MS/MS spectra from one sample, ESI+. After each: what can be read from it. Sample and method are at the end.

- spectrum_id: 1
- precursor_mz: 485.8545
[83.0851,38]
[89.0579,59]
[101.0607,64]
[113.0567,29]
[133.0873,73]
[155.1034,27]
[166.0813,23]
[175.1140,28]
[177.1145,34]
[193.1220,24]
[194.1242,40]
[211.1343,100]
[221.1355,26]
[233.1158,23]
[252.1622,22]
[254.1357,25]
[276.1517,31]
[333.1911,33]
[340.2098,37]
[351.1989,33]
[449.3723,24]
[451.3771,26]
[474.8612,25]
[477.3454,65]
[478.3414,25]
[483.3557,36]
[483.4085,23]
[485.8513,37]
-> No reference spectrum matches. No confident formula. Fragments with one fitting formula: 101.0607 C5H9O2+, 83.0851 C6H11+. RT 8.5 min.

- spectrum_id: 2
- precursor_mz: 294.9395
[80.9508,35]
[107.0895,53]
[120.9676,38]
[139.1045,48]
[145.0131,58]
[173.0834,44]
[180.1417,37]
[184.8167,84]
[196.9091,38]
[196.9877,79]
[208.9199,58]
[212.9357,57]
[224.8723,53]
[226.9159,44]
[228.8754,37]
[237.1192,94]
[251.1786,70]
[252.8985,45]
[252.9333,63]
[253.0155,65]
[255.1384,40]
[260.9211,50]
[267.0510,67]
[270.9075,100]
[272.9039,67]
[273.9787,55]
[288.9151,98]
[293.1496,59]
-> Reads as inorganic or metal-containing ion. A better scan would help confirm this. (p = 0.78). RT 10.0 min.

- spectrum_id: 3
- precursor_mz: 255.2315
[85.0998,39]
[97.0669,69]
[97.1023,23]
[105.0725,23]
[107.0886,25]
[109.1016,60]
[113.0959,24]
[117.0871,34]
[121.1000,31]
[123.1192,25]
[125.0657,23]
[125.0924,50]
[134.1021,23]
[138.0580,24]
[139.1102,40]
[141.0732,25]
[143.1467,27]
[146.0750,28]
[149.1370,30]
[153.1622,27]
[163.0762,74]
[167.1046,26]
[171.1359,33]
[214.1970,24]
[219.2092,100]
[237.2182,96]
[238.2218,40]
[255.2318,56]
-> Ion formula C16H31O2+; adduct and structure open. A better scan would help confirm this. Much of the strong signal is not assigned to this ion. RT 5.8 min.

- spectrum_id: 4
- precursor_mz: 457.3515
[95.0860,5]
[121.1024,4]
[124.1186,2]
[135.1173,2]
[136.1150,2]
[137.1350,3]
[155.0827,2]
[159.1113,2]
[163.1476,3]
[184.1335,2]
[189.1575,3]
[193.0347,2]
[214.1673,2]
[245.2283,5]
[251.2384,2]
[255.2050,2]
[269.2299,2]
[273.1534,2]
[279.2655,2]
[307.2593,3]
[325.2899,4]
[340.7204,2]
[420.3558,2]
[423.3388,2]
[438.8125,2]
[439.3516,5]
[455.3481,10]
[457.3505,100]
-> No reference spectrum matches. No confident formula. Fragments with one fitting formula: 163.1476 C12H19+, 135.1173 C10H15+, 95.0860 C7H11+. RT 7.2 min.

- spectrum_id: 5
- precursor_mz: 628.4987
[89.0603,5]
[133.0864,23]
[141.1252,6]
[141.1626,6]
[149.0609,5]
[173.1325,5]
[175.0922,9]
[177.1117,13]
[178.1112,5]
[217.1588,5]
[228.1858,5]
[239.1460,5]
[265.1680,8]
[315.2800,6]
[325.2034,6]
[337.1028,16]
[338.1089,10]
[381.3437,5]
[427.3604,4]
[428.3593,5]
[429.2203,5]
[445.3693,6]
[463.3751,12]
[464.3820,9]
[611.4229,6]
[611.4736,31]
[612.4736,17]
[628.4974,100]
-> Tentative composition C32H70NO10+. RT 6.9 min.

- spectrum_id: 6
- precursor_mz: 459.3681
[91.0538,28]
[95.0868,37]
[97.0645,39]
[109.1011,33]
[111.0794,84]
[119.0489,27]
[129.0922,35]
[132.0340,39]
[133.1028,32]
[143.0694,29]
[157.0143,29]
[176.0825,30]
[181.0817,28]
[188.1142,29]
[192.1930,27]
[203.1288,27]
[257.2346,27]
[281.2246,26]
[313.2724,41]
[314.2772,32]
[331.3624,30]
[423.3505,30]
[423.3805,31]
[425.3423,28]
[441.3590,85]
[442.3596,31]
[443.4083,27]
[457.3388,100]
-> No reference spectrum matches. No confident formula. Fragments with one fitting formula: 109.1011 C8H13+, 91.0538 C7H7+. RT 7.8 min.

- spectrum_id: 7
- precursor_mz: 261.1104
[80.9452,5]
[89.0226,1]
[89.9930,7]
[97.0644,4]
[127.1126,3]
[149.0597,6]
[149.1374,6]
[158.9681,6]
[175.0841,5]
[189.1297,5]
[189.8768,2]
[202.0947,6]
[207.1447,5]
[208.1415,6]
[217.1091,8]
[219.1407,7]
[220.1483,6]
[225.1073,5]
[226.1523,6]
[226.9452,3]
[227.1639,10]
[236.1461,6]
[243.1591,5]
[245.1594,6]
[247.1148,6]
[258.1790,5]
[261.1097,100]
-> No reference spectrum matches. No confident formula. Fragments with one fitting formula: 127.1126 C8H15O+, 89.0226 C3H5O3+. RT 9.1 min.

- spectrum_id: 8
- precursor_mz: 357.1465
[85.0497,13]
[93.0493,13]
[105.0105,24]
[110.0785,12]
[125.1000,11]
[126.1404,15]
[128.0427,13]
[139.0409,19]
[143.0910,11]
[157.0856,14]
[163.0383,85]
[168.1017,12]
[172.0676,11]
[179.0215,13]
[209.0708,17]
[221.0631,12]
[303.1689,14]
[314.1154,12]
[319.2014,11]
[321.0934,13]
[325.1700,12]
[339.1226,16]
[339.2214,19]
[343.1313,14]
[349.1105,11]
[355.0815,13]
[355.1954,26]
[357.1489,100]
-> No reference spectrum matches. No confident formula. RT 5.4 min.

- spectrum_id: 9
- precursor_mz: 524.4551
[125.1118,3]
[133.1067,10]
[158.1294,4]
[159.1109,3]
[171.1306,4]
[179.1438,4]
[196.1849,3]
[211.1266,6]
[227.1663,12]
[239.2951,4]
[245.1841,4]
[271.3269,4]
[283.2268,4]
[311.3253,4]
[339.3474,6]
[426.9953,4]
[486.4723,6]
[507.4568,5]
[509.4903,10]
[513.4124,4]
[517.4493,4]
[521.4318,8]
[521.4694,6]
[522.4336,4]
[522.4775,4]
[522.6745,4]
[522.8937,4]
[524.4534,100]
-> Tentative composition C28H62NO7+. A better scan would help confirm this. RT 7.9 min.

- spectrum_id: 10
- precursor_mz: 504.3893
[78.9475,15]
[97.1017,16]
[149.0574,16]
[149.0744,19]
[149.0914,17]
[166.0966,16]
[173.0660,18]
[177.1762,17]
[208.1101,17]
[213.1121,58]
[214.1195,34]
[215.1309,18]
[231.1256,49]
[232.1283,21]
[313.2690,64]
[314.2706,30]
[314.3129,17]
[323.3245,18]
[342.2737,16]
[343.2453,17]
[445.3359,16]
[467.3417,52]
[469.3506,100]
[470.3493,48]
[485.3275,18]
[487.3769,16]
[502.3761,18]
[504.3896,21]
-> Tentative composition C27H54NO7+. A better scan would help confirm this. RT 7.8 min.

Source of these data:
Species: Homo sapiens
MS platform: maXis
Preparation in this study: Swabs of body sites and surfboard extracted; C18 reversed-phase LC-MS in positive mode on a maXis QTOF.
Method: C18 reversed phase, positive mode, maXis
Material: skin swab: Foot
Dataset: Surferbiome Ireland
